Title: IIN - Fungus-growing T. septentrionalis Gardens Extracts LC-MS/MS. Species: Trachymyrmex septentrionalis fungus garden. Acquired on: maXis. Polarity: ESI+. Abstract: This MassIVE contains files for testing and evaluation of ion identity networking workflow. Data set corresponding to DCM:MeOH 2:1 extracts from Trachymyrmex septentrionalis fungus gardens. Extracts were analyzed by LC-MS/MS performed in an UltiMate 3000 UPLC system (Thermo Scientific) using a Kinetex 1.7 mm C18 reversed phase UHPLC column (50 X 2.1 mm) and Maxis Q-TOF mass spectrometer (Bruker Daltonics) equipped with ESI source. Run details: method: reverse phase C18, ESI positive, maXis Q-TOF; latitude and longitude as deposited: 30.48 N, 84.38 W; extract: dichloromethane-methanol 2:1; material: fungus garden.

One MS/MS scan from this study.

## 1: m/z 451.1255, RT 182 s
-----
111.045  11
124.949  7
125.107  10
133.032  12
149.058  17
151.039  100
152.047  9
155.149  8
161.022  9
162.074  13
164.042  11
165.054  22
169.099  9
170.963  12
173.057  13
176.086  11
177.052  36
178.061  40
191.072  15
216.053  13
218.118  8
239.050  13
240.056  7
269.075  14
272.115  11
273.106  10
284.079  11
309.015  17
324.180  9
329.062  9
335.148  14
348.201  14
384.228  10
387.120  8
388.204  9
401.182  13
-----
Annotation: Small ions: 125.107 C7H13N2+, 111.045 C6H7O2+. No confident formula. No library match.
